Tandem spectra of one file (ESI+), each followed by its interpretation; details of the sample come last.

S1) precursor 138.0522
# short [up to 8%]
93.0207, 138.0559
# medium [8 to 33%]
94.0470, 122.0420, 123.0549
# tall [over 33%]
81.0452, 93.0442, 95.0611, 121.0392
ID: Low-mass fragments fit 93.0442 C5H5N2+, 81.0452 C4H5N2+. Retention 0.3 min.

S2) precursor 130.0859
# short [up to 8%]
61.0113, 70.9957, 85.0849
# medium [8 to 33%]
86.0974 [C5H12N+]
# tall [over 33%]
84.0441 [C4H6NO+], 84.0814 [C5H10N+]
ID: [M+H]+ of C6H11NO2; best candidate, uncertain: Pipecolic acid, O=C(O)C1CCCCN1. Class: Carboxylic acids and derivatives. Retention 0.3 min.
Candidates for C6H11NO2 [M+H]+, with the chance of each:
- Pipecolic acid, O=C(O)C1CCCCN1, p=0.68
- none of these, p=0.32

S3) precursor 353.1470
# short [up to 8%]
132.1022 [C6H14NO2+], 166.0849 [C9H12NO2+], 188.0353 [C10H6NO3+], 195.1080, 238.1154, 283.0600
# medium [8 to 33%]
120.0811 [C8H10N+], 143.1159, 189.0736, 189.1229 [C8H17N2O3+]
# tall [over 33%]
188.0678 [C9H11NNaO2+]
ID: Ion formula probably C18H22N2NaO4+. Retention 0.5 min.

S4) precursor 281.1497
# short [up to 8%]
91.0520, 110.0702, 116.0708 [C5H10NO2+], 149.1077 [C9H13N2+], 152.1243, 177.1365, 235.1804
# medium [8 to 33%]
119.0486 [C8H7O+], 150.1149 [C9H14N2+•], 182.0804 [C9H12NO3+], 263.1359
# tall [over 33%]
136.0749 [C8H10NO+], 151.1214, 281.1511 [precursor]
ID: Likely formula C14H20N2O4 ([M+H]+, ion C14H21N2O4+). Class: Carboxylic acids and derivatives. Retention 0.6 min.
Candidates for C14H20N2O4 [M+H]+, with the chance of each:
- CCCC(N)C(=O)NC(Cc1ccc(O)cc1)C(=O)O, p=0.04
- CC(C)(N)CC(=O)NC(Cc1ccc(O)cc1)C(=O)O, p=0.04
- CCCC(NC(=O)C(N)Cc1ccc(O)cc1)C(=O)O (in silico), p=0.04
- Val-Tyr, CC(C)C(N)C(=O)NC(Cc1ccc(O)cc1)C(=O)O, p=0.03
- none of these, p=0.85

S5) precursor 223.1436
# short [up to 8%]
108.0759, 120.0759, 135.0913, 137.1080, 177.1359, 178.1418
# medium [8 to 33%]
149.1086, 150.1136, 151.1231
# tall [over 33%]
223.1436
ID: Ion formula probably C12H19N2O2+. The call may need more than this one scan. Retention 0.8 min.

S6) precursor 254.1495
# short [up to 8%]
81.0448 [C4H5N2+], 83.0597 [C4H7N2+], 111.0774, 157.0781
# medium [8 to 33%]
95.0602 [C5H7N2+], 123.0548 [C6H7N2O+], 156.0768 [C6H10N3O2+]
# tall [over 33%]
110.0706 [C5H8N3+]
ID: [M+H]+ of C12H19N3O3; probably 2-(hexanoylamino)-3-(1H-imidazol-5-yl)propanoic acid, CCCCCC(=O)NC(Cc1cnc[nH]1)C(=O)O or a near isomer. Class: Carboxylic acids and derivatives. Retention 1.3 min.
Candidates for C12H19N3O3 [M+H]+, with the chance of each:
- 2-(hexanoylamino)-3-(1H-imidazol-5-yl)propanoic acid, CCCCCC(=O)NC(Cc1cnc[nH]1)C(=O)O, p=0.36
- His-C6:0, CCCCCC(=O)NC(Cc1ncc[nH]1)C(=O)O, p=0.04
- none of these, p=0.60

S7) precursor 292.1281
# short [up to 8%]
84.0447 [C4H6NO+], 103.0555, 121.0820, 130.0500 [C5H8NO3+], 131.0505, 136.0759, 144.0778, 170.0592 [C11H8NO+], 232.0962 [C13H14NO3+]
# medium [8 to 33%]
146.0589 [C9H8NO+], 166.0866 [C9H12NO2+], 186.0919 [C12H12NO+], 188.0712 [C11H10NO2+]
# tall [over 33%]
120.0802 [C8H10N+]
ID: Composition C14H18N3O4+; not identified further. Class: Carboxylic acids and derivatives. This scan alone may not settle the call. Retention 1.5 min.
Candidates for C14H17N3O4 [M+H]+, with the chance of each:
- NC(CO)C(=O)NC(Cc1c[nH]c2ccccc12)C(=O)O, p=0.30
- Trp-Ser, NC(Cc1c[nH]c2ccccc12)C(=O)NC(CO)C(=O)O, p=0.03
- none of these, p=0.67

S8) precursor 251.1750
# short [up to 8%]
101.0592 [C5H9O2+], 109.0756, 149.1064 [C9H13N2+], 152.1253
# tall [over 33%]
151.1229 [C9H15N2+], 251.1754 [precursor]
ID: Ion formula probably C14H23N2O2+. This scan alone may not settle the call. Retention 2.3 min.

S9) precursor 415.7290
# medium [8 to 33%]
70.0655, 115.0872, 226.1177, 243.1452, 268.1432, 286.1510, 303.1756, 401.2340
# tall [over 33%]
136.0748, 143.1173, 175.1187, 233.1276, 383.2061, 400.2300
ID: Low-mass fragments fit 115.0872 C5H11N2O+, 70.0655 C4H8N+. Retention 2.9 min.

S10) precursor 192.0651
# short [up to 8%]
118.0653
# medium [8 to 33%]
129.0498, 132.0451 [C8H6NO+ from *C1C(O)=Nc2ccccc21], 147.0622
# tall [over 33%]
128.0488 [C9H6N+], 146.0594 [C9H8NO+]
ID: [M+H]+ of C10H9NO3, probably (2-oxo-2,3-dihydro-1H-indol-3-yl)acetic acid, O=C(O)CC1C(O)=Nc2ccccc21. Class: Indoles and derivatives. Retention 2.9 min.
Candidates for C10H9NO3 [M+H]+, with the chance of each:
- (2-oxo-2,3-dihydro-1H-indol-3-yl)acetic acid, O=C(O)CC1C(O)=Nc2ccccc21, p=0.88
- none of these, p=0.12

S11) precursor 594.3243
# short [up to 8%]
434.2768, 462.2731, 577.2997 [C27H41N6O8+]
# medium [8 to 33%]
231.1166, 240.1702 [C12H22N3O2+], 338.2255, 366.2209
# tall [over 33%]
155.0813 [C7H11N2O2+], 183.1492 [C10H19N2O+], 230.1135, 252.1340 [C12H18N3O3+], 337.2233, 365.2186, 594.3250 [precursor]
ID: [M+H]+ of C27H43N7O8; a weak lead is CCC(C)C(NC(=O)C1CCCN1C(=O)CNC(=O)C1CCCN1)C(=O)N1CCCC1C(=O)NC(CC(N)=O)C(=O)O or something close to it. Retention 3.2 min.
Candidates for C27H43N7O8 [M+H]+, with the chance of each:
- CCC(C)C(NC(=O)C1CCCN1C(=O)CNC(=O)C1CCCN1)C(=O)N1CCCC1C(=O)NC(CC(N)=O)C(=O)O, p=0.68
- CC(C)CC(NC(=O)C1CCCN1C(=O)CNC(=O)C1CCCN1)C(=O)N1CCCC1C(=O)NC(CC(N)=O)C(=O)O (in silico), p=0.04
- none of these, p=0.28

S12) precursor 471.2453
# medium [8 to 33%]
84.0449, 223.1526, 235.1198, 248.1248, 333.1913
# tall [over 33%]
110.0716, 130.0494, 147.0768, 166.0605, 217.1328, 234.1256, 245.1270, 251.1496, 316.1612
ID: Low-mass fragments fit 130.0494 C5H8NO3+, 84.0449 C4H6NO+. Candidate ion formulas, none certain: C24H36N2NaO6+ (94% of fragment height). Retention 3.2 min.

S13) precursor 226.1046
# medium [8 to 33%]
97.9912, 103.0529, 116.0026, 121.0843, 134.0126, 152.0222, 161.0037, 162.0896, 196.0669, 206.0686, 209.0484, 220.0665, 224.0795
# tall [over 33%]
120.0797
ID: Composition C9H17NNaO4+; not identified further. Another ion of the same compound would help confirm this. Retention 3.4 min.

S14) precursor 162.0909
# short [up to 8%]
93.0684, 95.0483, 104.0581
# medium [8 to 33%]
121.0849
# tall [over 33%]
103.0543 [C8H7+], 120.0803 [C8H10N+]
ID: Likely formula C10H11NO ([M+H]+, ion C10H12NO+). Retention 3.4 min.

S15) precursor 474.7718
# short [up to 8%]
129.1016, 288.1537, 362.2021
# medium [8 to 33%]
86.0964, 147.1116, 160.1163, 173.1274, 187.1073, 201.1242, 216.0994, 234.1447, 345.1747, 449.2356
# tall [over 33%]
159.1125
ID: Low-mass fragments fit 147.1116 C6H15N2O2+, 86.0964 C5H12N+. Retention 3.4 min.

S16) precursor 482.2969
# short [up to 8%]
184.1542, 217.1325 [C13H17N2O+]
# medium [8 to 33%]
70.0655 [C4H8N+], 127.0858 [C6H11N2O+], 211.1442 [C11H19N2O2+], 240.1702 [C12H22N3O2+], 252.1347 [C12H18N3O3+], 268.1652 [C13H22N3O3+], 338.2266, 365.2148, 480.2758
# tall [over 33%]
155.0809 [C7H11N2O2+], 183.1483 [C10H19N2O+], 337.2235 [C17H29N4O3+]
ID: Likely formula C23H39N5O6 ([M+H]+, ion C23H40N5O6+). Class: Polypeptides. This scan alone may not settle the call. Retention 3.5 min.
Candidates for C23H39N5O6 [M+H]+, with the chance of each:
- CC(C)CC(NC(=O)C(NC(=O)C1CCCN1)C(C)C)C(=O)NCC(=O)N1CCCC1C(=O)O (in silico), p=0.14
- none of these, p=0.86

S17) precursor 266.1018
# short [up to 8%]
101.0229 [C4H5O3+], 121.0845, 131.0482, 156.0778, 166.0868, 174.0911 [C11H12NO+], 184.0758 [C12H10NO+]
# medium [8 to 33%]
103.0544 [C8H7+], 202.0856 [C12H12NO2+]
# tall [over 33%]
120.0800 [C8H10N+]
ID: [M+H]+ of C13H15NO5; best candidate, uncertain: N-succinyl-phenylalanine, O=C(O)CCC(=O)NC(Cc1ccccc1)C(=O)O. Class: Carboxylic acids and derivatives. Retention 3.5 min.
Candidates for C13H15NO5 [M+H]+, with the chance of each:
- N-succinyl-phenylalanine, O=C(O)CCC(=O)NC(Cc1ccccc1)C(=O)O, p=0.70
- none of these, p=0.30

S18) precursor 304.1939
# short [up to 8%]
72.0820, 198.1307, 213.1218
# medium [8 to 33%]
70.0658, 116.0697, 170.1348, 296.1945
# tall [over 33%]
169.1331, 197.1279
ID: Low-mass fragments fit 116.0697 C5H10NO2+, 70.0658 C4H8N+. Retention 3.6 min.

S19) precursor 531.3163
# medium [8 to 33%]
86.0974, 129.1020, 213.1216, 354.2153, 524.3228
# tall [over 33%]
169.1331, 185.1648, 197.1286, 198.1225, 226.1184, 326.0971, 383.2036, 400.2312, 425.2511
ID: Low-mass fragments fit 86.0974 C5H12N+. Retention 3.6 min.

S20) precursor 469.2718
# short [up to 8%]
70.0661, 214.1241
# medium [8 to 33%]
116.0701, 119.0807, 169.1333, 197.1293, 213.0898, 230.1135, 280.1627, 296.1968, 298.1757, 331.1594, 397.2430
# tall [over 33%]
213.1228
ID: Low-mass fragments fit 119.0807 C4H11N2O2+, 116.0701 C5H10NO2+, 70.0661 C4H8N+. Retention 3.7 min.

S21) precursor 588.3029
# medium [8 to 33%]
166.0857 [C9H12NO2+], 170.1359, 181.0965 [C9H13N2O2+], 198.1317, 209.0912 [C10H13N2O3+], 264.1416, 327.1735, 374.1718 [C19H24N3O5+], 392.1801 [C19H26N3O6+], 588.3015 [precursor]
# tall [over 33%]
169.1329 [C9H17N2O+], 197.1278 [C10H17N2O2+], 263.1383 [C14H19N2O3+], 326.1703 [C15H24N3O5+]
ID: [M+H]+ of C29H41N5O8; probably CC(C)C(NC(=O)C1CCCN1)C(=O)NC(CCC(=O)O)C(=O)N1CCCC1C(=O)NC(Cc1ccccc1)C(=O)O or a near isomer. Class: Polypeptides. Retention 3.7 min.
Candidates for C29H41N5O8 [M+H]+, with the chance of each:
- CC(C)C(NC(=O)C1CCCN1)C(=O)NC(CCC(=O)O)C(=O)N1CCCC1C(=O)NC(Cc1ccccc1)C(=O)O, p=0.80
- none of these, p=0.20

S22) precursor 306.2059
# short [up to 8%]
101.0578, 124.1170, 170.1303, 172.1110 [C12H14N+], 270.1849 [C18H24NO+], 289.2006
# medium [8 to 33%]
169.1312, 186.1297, 187.1338 [C10H19O3+], 188.1416, 197.1274, 273.1708 [C17H23NO2+•], 288.1932 [C18H26NO2+]
# tall [over 33%]
306.2055 [precursor]
ID: Likely formula C18H27NO3 ([M+H]+, ion C18H28NO3+). Retention 3.8 min.

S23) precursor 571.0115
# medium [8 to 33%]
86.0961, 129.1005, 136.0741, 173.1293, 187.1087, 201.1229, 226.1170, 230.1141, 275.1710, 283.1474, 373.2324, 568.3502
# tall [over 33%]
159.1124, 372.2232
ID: Low-mass fragments fit 86.0961 C5H12N+. Retention 3.9 min.

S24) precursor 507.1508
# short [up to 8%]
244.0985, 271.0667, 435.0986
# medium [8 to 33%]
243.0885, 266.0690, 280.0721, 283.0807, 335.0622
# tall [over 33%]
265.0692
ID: Ion formula probably C24H20N8NaO4+. Retention 4.0 min.

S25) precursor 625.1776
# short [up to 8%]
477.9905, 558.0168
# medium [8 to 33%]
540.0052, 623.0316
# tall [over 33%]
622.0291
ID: Composition C28H33O16+; not identified further. Much of the strong signal is not assigned to this ion. Retention 4.0 min.

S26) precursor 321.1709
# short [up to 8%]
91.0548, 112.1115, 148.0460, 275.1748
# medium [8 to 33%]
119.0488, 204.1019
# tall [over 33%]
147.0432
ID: Low-mass fragments fit 91.0548 C7H7+. Candidate ion formulas, none certain: C17H26N2O2P+ (82% of fragment height). Retention 4.3 min.

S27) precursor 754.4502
# short [up to 8%]
169.1328 [C9H17N2O+], 297.1997, 367.2703, 393.2500, 396.2689, 459.2615, 492.3180
# medium [8 to 33%]
197.1281 [C10H17N2O2+], 263.1390 [C14H19N2O3+], 361.1948, 395.2658, 754.4500 [precursor]
# tall [over 33%]
296.1964 [C15H26N3O3+], 360.1920
ID: Ion formula probably C39H60N7O8+. Retention 4.4 min.
Candidates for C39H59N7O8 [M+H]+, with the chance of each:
- CC(C)C(NC(=O)C1CCCN1)C(=O)NC(C(=O)NC(C(=O)N1CCCC1C(=O)N1CCCC1C(=O)NC(Cc1ccccc1)C(=O)O)C(C)C)C(C)C (in silico), p=0.07
- CC(C)C(N)C(=O)N1CCCC1C(=O)NC(C(=O)NC(C(=O)N1CCCC1C(=O)N1CCCC1C(=O)NC(Cc1ccccc1)C(=O)O)C(C)C)C(C)C (in silico), p=0.03
- none of these, p=0.90

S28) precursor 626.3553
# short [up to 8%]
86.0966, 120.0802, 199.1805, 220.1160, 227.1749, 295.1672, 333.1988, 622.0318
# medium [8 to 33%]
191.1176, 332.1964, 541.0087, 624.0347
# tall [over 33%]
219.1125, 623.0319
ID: Likely formula C33H47N5O7 ([M+H]+, ion C33H48N5O7+). Much of the strong signal is not assigned to this ion. Retention 4.5 min.

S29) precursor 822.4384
# medium [8 to 33%]
136.0760 [C8H10NO+], 217.1333 [C13H17N2O+], 261.1233 [C14H17N2O3+], 263.1375 [C14H19N2O3+], 361.1972, 408.1875, 463.2607, 523.2579, 524.2584, 707.3779
# tall [over 33%]
201.1224 [C9H17N2O3+], 245.1297 [C14H17N2O2+], 300.1921, 360.1920
ID: Likely formula C42H59N7O10 ([M+H]+, ion C42H60N7O10+). Class: Carboxylic acids and derivatives. Retention 4.5 min.
Candidates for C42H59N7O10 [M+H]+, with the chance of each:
- CC(C)CC(NC(=O)C(N)CO)C(=O)NC(C(=O)NC(Cc1ccc(O)cc1)C(=O)N1CCCC1C(=O)NC(Cc1ccccc1)C(=O)N1CCCC1C(=O)O)C(C)C (in silico), p=0.11
- CCC(C)C(NC(=O)C(N)CO)C(=O)NC(C(=O)NC(Cc1ccc(O)cc1)C(=O)N1CCCC1C(=O)NC(Cc1ccccc1)C(=O)N1CCCC1C(=O)O)C(C)C (in silico), p=0.04
- none of these, p=0.85

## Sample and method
Source given for the study: food fermentation metagenome
Instrument: maXis
Preparation in this study: Standard ethanol extraction; C18 reversed-phase UHPLC on a Bruker maXis Impact, positive polarity LC-MS/MS.
Sample: method: C18 RP-UHPLC, positive, maXis Impact; material: washed cheese; food category: Cheese_cow_semi_hard_or_soft; extract: ethanol
Study: GFOP - Food - Plate7 cheese
Accession: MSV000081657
